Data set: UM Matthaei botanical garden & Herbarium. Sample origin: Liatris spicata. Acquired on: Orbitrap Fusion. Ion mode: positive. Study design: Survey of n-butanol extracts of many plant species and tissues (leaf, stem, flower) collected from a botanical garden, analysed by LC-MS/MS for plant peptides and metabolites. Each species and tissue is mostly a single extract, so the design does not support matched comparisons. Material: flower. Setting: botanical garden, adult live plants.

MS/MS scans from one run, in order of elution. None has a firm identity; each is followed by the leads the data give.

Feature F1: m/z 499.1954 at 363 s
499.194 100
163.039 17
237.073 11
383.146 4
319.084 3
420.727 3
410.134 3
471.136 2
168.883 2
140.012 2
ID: C25H32NaO9+; most likely C25H32O9 as [M+Na]+. No structure assigned. Class: Prenol lipids. This scan alone may not settle the call. Estimated probability 0.87.
Fragment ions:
- 140.012 = C6H4O4+•
- 163.039 = C9H7O3+
- 237.073 = C10H14NaO5+
- 383.146 = C20H24NaO6+ (C5H8O3 lost)
- 410.134 = C21H23NaO7+•
- 499.194 = C25H32NaO9+ precursor

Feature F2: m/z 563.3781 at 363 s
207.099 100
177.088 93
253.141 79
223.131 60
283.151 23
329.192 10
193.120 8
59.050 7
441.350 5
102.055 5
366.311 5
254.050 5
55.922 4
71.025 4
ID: Low-mass fragments fit 102.055 C4H8NO2+, 59.050 C3H7O+.

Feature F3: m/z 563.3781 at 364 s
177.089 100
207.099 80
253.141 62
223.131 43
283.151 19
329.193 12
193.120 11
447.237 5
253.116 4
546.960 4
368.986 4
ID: Candidate ion formulas, none certain: C27H56NaO10+, score 0.12.

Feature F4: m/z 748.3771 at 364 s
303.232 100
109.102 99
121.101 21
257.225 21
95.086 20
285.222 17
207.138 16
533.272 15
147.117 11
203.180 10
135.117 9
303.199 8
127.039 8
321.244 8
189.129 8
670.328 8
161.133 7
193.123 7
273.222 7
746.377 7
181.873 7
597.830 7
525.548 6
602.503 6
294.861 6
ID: C35H58NO16+; most likely C35H54O16 as [M+NH4]+. No structure assigned. This scan alone may not settle the call. Estimated probability 0.77.
Fragment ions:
- 95.086 = C7H11+
- 109.102 = C8H13+
- 121.101 = C9H13+
- 127.039 = C6H7O3+
- 135.117 = C10H15+
- 147.117 = C11H15+
- 161.133 = C12H17+
- 189.129 = C13H17O+
- 193.123 = C12H17O2+
- 203.180 = C15H23+
- 207.138 = C13H19O2+
- 257.225 = C19H29+
- 273.222 = C19H29O+
- 285.222 = C20H29O+
- 303.232 = C20H31O2+
- 321.244 = C20H33O3+
- 670.328 = C29H52NO16+ (C6H6 lost)

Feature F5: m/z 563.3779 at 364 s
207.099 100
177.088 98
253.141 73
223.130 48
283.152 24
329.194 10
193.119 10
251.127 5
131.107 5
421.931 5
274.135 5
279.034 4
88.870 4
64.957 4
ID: Candidate ion formulas, none certain: C27H56NaO10+, score 0.21.

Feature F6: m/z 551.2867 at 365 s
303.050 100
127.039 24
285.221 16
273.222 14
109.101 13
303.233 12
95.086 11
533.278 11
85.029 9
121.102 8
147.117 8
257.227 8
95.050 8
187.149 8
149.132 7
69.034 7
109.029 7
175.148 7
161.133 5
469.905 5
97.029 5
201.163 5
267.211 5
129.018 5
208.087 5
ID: Best ion formula, uncertain: C29H43O10+. Estimated probability 0.59.
Fragment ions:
- 69.034 = C4H5O+
- 85.029 = C4H5O2+
- 95.050 = C6H7O+
- 95.086 = C7H11+
- 97.029 = C5H5O2+
- 109.029 = C6H5O2+
- 109.101 = C8H13+
- 121.102 = C9H13+
- 127.039 = C6H7O3+
- 129.018 = C5H5O4+
- 147.117 = C11H15+
- 149.132 = C11H17+
- 161.133 = C12H17+
- 175.148 = C13H19+
- 187.149 = C14H19+
- 257.227 = C19H29+
- 267.211 = C20H27+
- 273.222 = C19H29O+
- 285.221 = C20H29O+
- 303.050 = C15H11O7+
- 303.233 = C20H31O2+
- 533.278 = C29H41O9+ (H2O lost)

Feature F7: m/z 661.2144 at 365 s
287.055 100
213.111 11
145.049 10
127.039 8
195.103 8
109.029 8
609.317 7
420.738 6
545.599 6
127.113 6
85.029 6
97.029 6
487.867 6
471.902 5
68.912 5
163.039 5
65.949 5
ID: C32H37O15+; most likely C32H36O15 as [M+H]+. No structure assigned. Class: Flavonoids. Estimated probability 0.83.
Fragment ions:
- 85.029 = C4H5O2+
- 97.029 = C5H5O2+
- 109.029 = C6H5O2+
- 127.039 = C6H7O3+
- 127.113 = C8H15O+
- 145.049 = C6H9O4+
- 163.039 = C9H7O3+
- 213.111 = C11H17O4+
- 287.055 = C15H11O6+

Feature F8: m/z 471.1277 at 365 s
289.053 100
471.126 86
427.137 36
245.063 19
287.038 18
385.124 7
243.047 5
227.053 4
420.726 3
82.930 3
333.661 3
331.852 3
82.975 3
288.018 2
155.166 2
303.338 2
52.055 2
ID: Best ion formula, uncertain: C22H24NaO10+. Estimated probability 0.50.
Fragment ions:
- 243.047 = C8H12NaO7+
- 245.063 = C8H14NaO7+
- 287.038 = C9H12NaO9+ (C13H12O lost)
- 289.053 = C9H14NaO9+ (C13H10O lost)
- 427.137 = C21H24NaO8+ (CO2 lost)
- 471.126 = C22H24NaO10+ precursor

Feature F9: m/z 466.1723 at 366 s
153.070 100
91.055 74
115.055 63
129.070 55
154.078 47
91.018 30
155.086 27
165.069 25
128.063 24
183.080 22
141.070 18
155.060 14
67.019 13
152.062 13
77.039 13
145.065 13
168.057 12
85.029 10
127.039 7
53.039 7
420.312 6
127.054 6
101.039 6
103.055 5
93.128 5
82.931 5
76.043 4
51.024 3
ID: Low-mass fragments fit 155.086 C12H11+, 141.070 C11H9+, 129.070 C10H9+, 127.054 C10H7+, 127.039 C6H7O3+, 115.055 C9H7+, 103.055 C8H7+, 101.039 C8H5+, 91.055 C7H7+, 85.029 C4H5O2+, 77.039 C6H5+, 67.019 C4H3O+, 53.039 C4H5+. Candidate ion formulas, none certain: C22H28NO10+, score 0.32.

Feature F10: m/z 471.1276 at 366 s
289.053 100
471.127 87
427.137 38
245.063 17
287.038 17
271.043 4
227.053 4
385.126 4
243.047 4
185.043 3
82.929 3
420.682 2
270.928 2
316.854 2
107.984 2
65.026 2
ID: Best ion formula, uncertain: C22H24NaO10+. Estimated probability 0.50.
Fragment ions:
- 227.053 = C8H12NaO6+
- 245.063 = C8H14NaO7+
- 271.043 = C9H12NaO8+
- 287.038 = C9H12NaO9+ (C13H12O lost)
- 289.053 = C9H14NaO9+ (C13H10O lost)
- 427.137 = C21H24NaO8+ (CO2 lost)
- 471.127 = C22H24NaO10+ precursor

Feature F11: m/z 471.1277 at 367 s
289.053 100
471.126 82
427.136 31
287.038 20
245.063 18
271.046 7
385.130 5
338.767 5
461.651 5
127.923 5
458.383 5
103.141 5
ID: Best ion formula, uncertain: C22H24NaO10+. Estimated probability 0.50.
Fragment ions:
- 245.063 = C8H14NaO7+
- 271.046 = C11H11O8+
- 287.038 = C9H12NaO9+ (C13H12O lost)
- 289.053 = C9H14NaO9+ (C13H10O lost)
- 385.130 = C21H21O7+ (CH3NaO3 lost)
- 427.136 = C21H24NaO8+ (CO2 lost)
- 471.126 = C22H24NaO10+ precursor

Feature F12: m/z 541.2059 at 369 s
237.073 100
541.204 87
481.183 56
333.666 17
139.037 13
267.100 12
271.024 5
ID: Mass differences fit C2H4O2 to 481.183. Candidate ion formulas, none certain: C27H34NaO10+, score 0.16.

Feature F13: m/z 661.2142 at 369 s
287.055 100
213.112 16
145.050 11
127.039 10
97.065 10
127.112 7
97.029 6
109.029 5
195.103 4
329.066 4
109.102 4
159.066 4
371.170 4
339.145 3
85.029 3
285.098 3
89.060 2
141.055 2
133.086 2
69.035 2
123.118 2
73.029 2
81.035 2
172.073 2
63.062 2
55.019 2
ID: C32H37O15+; most likely C32H36O15 as [M+H]+. No structure assigned. Class: Flavonoids. Estimated probability 0.85.
Fragment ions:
- 97.029 = C5H5O2+
- 97.065 = C6H9O+
- 109.029 = C6H5O2+
- 127.039 = C6H7O3+
- 127.112 = C8H15O+
- 145.050 = C6H9O4+
- 213.112 = C11H17O4+
- 287.055 = C15H11O6+
- 329.066 = C17H13O7+

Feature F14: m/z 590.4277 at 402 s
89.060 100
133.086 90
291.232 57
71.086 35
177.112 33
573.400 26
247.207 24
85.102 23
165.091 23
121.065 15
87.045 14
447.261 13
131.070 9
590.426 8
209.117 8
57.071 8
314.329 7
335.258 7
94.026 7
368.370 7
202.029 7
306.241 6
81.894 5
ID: [M+NH4]+ of C31H56O9; a weak lead is CCCCCCCCCc1ccc(OCCOCCOCCOCCOCCOCCOCCOCCO)cc1 or something close to it. Class: Phenol ethers. Estimated probability 0.53.
Fragment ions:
- 57.071 = C4H9+
- 71.086 = C5H11+
- 85.102 = C6H13+
- 87.045 = C4H7O2+
- 121.065 = C8H9O+
- 131.070 = C6H11O3+
- 165.091 = C10H13O2+
- 209.117 = C12H17O3+
- 247.207 = C17H27O+
- 291.232 = C19H31O2+
- 447.261 = C22H39O9+ (C9H21N lost)
- 573.400 = C31H57O9+ (NH3 lost)
- 590.426 = C31H60NO9+ precursor
Possible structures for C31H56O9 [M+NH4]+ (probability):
- CCCCCCCCCc1ccc(OCCOCCOCCOCCOCCOCCOCCOCCO)cc1: 42%
- CCCCCCC(C)(C)c1ccc(OCCOCCOCCOCCOCCOCCOCCOCCO)cc1: 7%
- CCC(C)CCC(CC)c1ccc(OCCOCCOCCOCCOCCOCCOCCOCCO)cc1: 3%
- other: 48%

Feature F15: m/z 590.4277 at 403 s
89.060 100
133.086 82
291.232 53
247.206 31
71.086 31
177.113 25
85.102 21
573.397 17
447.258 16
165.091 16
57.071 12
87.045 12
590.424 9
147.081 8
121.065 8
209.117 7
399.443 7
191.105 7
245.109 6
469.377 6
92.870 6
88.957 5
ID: [M+NH4]+ of C31H56O9; a weak lead is CCCCCCCCCc1ccc(OCCOCCOCCOCCOCCOCCOCCOCCO)cc1 or something close to it. Class: Phenol ethers. Estimated probability 0.53.
Fragment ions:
- 57.071 = C4H9+
- 71.086 = C5H11+
- 85.102 = C6H13+
- 87.045 = C4H7O2+
- 121.065 = C8H9O+
- 147.081 = C10H11O+
- 165.091 = C10H13O2+
- 209.117 = C12H17O3+
- 247.206 = C17H27O+
- 291.232 = C19H31O2+
- 447.258 = C22H39O9+ (C9H21N lost)
- 590.424 = C31H60NO9+ precursor
Possible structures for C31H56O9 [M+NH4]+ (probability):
- CCCCCCCCCc1ccc(OCCOCCOCCOCCOCCOCCOCCOCCO)cc1: 42%
- CCCCCCC(C)(C)c1ccc(OCCOCCOCCOCCOCCOCCOCCOCCO)cc1: 7%
- CCC(C)CCC(CC)c1ccc(OCCOCCOCCOCCOCCOCCOCCOCCO)cc1: 3%
- other: 48%

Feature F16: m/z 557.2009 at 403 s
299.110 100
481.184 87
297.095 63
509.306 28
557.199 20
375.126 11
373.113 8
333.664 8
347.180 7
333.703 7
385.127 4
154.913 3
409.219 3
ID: Best ion formula, uncertain: C27H34NaO11+. This ion alone may not settle the call. Estimated probability 0.70.
Fragment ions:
- 297.095 = C12H18NaO7+
- 299.110 = C12H20NaO7+
- 375.126 = C14H24NaO10+ (C13H10O lost)
- 557.199 = C27H34NaO11+ precursor
